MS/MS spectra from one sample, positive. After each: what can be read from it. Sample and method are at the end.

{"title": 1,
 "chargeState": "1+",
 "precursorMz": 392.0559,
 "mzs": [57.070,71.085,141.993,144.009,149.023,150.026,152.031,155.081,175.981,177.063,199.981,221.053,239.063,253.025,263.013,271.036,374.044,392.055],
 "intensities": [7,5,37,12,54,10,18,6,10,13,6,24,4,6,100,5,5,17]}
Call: [M+Na]+ of C11H19N3O7S2; best candidate, uncertain: NC(CCC(=O)NC(CSSCC(N)C(=O)O)C(=O)O)C(=O)O. Likely class: Carboxylic acids and derivatives. Observed at 570 s. Collision energy 35.
Annotated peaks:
  392.055 C11H19N3NaO7S2+ precursor
  374.044 C11H17N3NaO6S2+ loss of H2O
  263.013 C6H12N2NaO4S2+
  253.025 C8H10N2NaO4S+
  177.063 C7H10N2NaO2+
  175.981 C3H7NNaO2S2+
  155.081 C7H11N2O2+
  149.023 C8H5O3+
  144.009 C3H7NNaO2S+
  141.993 C3H5NNaO2S+
  71.085 C5H11+
  57.070 C4H9+
Candidates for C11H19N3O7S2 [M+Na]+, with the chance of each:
  NC(CCC(=O)NC(CSSCC(N)C(=O)O)C(=O)O)C(=O)O (0.62)
  none of these (0.38)

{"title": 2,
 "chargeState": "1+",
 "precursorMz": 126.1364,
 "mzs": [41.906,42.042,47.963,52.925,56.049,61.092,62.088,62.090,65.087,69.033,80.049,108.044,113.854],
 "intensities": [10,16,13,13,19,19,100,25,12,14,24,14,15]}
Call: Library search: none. Formula: undetermined. Observed at 571 s. Collision energy 35.

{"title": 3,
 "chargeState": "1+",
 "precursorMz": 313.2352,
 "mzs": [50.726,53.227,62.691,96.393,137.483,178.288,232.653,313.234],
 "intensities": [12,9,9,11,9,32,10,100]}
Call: The ion is C16H34NaO4+. Another ion of the same compound would help confirm this. Observed at 573 s. Collision energy 35.

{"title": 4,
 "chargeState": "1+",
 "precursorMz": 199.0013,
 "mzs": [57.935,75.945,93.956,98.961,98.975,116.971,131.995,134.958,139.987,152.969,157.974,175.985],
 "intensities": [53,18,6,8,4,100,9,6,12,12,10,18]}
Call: Reads as inorganic or metal-containing ion. Observed at 574 s. Collision energy 35.

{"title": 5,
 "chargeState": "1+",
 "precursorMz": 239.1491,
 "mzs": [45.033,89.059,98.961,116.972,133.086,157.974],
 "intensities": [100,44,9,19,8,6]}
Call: Likely pentaethylene glycol, OCCOCCOCCOCCOCCO or a close isomer (C10H22O6, [M+H]+). Observed at 576 s. Collision energy 35.
Annotated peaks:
  133.086 C6H13O3+
  89.059 C4H9O2+
  45.033 C2H5O+
Candidates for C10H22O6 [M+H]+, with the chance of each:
  pentaethylene glycol, OCCOCCOCCOCCOCCO (0.48)
  none of these (0.52)

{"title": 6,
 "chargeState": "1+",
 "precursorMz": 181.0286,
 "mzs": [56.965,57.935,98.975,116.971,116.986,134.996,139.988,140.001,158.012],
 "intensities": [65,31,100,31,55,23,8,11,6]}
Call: Reads as inorganic or metal-containing ion. Observed at 577 s. Collision energy 35.

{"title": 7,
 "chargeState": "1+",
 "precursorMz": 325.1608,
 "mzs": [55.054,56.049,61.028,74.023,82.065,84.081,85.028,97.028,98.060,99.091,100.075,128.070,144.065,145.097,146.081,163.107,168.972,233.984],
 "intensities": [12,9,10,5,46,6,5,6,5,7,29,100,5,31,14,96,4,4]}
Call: Likely 5-(beta-galactosyloxy)-lysine, NCC(CCC(N)C(=O)O)OC1OC(CO)C(O)C(O)C1O or a close isomer (C12H24N2O8, [M+H]+). Observed at 577 s. Collision energy 35.
Annotated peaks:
  163.107 C6H15N2O3+
  146.081 C6H12NO3+
  145.097 C6H13N2O2+
  144.065 C6H10NO3+
  128.070 C6H10NO2+
  100.075 C5H10NO+
  99.091 C5H11N2+
  98.060 C5H8NO+
  97.028 C5H5O2+
  85.028 C4H5O2+
  84.081 C5H10N+
  82.065 C5H8N+
  74.023 C2H4NO2+
  61.028 C2H5O2+
  56.049 C3H6N+
  55.054 C4H7+
Candidates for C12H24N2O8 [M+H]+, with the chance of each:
  5-(beta-galactosyloxy)-lysine, NCC(CCC(N)C(=O)O)OC1OC(CO)C(O)C(O)C1O (0.71)
  Galactosylhydroxylysine, NCCCCC(C(=O)O)N(O)C1OC(CO)C(O)C(O)C1O (0.04)
  none of these (0.25)

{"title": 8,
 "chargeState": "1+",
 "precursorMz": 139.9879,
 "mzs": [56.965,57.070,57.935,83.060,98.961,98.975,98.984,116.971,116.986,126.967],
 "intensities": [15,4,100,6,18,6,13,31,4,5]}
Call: Reads as inorganic or metal-containing ion. The spectrum may be mixed. Observed at 578 s. Collision energy 35.

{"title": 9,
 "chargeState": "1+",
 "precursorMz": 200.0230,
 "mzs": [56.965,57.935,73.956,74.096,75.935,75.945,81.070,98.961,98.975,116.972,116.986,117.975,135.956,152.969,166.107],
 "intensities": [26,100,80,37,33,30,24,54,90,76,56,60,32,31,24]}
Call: Reads as inorganic or metal-containing ion. The spectrum may be mixed. Observed at 579 s. Collision energy 35.

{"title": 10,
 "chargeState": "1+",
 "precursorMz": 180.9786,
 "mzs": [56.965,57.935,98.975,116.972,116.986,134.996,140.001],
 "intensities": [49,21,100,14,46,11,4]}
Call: Reads as inorganic or metal-containing ion. The spectrum may be mixed. Observed at 580 s. Collision energy 35.

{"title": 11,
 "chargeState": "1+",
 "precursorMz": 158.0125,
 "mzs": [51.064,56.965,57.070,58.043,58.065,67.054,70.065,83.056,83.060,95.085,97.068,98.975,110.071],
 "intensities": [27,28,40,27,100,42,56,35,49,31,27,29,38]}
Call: Reads as inorganic or metal-containing ion. A better scan would help confirm this. The spectrum may be mixed. Observed at 580 s. Collision energy 35.

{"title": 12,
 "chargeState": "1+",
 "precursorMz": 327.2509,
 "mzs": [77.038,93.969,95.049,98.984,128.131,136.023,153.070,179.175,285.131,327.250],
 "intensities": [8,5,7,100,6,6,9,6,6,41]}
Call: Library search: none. Ranked ion formulas (unconfirmed): C17H36NaO4+ 0.13. Low-mass fragments fit 95.049 C6H7O+, 77.038 C6H5+. Observed at 581 s. Collision energy 35.

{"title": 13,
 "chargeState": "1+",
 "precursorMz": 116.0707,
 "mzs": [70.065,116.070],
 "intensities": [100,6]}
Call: C5H10NO2+; most likely C5H9NO2 as [M+H]+. No structure assigned. A better scan would help confirm this. Observed at 586 s. Collision energy 35.
Annotated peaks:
  116.070 C5H10NO2+ precursor
  70.065 C4H8N+ loss of CH2O2
Candidates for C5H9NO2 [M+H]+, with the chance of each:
  Proline, O=C(O)C1CCCN1 (0.43)
  none of these (0.57)

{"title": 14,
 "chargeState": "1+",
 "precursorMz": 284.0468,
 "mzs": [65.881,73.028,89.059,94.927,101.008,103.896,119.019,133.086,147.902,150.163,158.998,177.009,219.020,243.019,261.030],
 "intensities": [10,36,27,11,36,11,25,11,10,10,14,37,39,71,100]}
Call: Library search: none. Formula: undetermined. Low-mass fragments fit 73.028 C3H5O2+. Observed at 587 s. Collision energy 35.

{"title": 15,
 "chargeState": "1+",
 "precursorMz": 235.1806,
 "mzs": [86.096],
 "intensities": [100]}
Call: C14H23N2O+; most likely C14H22N2O as [M+H]+. No structure assigned. Observed at 589 s. Collision energy 35.
Annotated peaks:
  86.096 C5H12N+

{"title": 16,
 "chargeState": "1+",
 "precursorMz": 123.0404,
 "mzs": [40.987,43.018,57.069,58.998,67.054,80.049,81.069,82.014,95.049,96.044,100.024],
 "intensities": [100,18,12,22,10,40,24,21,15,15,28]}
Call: Likely magnesium adduct ion: MgC4H7N2O+. Observed at 589 s. Collision energy 35.

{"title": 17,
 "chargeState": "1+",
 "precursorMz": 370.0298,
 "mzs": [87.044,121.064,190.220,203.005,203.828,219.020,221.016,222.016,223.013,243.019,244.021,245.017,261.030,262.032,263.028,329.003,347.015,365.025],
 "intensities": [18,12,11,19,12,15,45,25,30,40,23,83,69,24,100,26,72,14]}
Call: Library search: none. Formula: undetermined. Low-mass fragments fit 121.064 C8H9O+, 87.044 C4H7O2+. Observed at 589 s. Collision energy 35.

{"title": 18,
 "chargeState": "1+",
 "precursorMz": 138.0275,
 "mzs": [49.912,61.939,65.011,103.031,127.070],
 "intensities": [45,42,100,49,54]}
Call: Ion formula probably C3H5N3NaO2+. Some main peaks are unassigned, so the spectrum may be mixed. Observed at 590 s. Collision energy 35.

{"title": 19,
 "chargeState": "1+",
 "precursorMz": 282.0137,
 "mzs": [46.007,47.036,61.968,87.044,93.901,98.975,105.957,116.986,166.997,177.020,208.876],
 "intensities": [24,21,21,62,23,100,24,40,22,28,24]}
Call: Reads as inorganic or metal-containing ion. A better scan would help confirm this. Observed at 590 s. Collision energy 35.

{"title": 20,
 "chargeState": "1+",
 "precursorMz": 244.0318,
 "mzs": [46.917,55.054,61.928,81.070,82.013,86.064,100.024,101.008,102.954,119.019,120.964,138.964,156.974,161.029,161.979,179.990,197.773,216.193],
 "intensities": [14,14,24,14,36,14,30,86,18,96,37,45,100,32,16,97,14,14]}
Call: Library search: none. Formula: undetermined. Observed at 590 s. Collision energy 35.

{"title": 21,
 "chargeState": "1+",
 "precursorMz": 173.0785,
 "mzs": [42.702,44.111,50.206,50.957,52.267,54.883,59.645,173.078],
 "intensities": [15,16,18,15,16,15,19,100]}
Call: The ion is C6H14NaO4+. Another ion of the same compound would help confirm this. Some main peaks are unassigned, so the spectrum may be mixed. Observed at 592 s. Collision energy 35.

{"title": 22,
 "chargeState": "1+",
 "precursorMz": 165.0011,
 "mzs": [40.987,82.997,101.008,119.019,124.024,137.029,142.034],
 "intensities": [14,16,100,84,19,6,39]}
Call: Likely magnesium adduct ion: MgC4H6O4Na+. The spectrum may be mixed. Observed at 592 s. Collision energy 35.

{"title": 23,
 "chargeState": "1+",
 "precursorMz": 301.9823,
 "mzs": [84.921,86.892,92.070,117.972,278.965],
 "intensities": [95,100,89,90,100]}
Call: Reads as inorganic or metal-containing ion. Observed at 592 s. Collision energy 35.

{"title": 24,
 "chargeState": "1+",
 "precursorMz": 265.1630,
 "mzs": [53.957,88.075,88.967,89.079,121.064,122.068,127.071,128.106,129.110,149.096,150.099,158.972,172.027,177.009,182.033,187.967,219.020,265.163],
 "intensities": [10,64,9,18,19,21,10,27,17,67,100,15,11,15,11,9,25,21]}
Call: The ion is C15H22NO3+. The selected precursor is its M+1 isotope peak. Observed at 592 s. Collision energy 35.

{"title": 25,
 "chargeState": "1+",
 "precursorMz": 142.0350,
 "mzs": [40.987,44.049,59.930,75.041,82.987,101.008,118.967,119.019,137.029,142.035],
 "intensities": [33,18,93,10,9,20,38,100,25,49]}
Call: Likely magnesium adduct ion: MgC4H8NO3+. Observed at 593 s. Collision energy 35.

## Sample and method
Organism: Homo sapiens
Acquired on: Thermo Orbitrap Fusion Lumos Tribrid
Study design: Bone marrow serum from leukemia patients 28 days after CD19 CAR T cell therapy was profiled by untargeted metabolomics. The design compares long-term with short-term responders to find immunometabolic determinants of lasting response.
Treatment: CD19 CAR T cell therapy
Clinical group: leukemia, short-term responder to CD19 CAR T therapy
Time: day 28 after CAR T infusion
Method: HILIC positive
Material: bone marrow serum
Project: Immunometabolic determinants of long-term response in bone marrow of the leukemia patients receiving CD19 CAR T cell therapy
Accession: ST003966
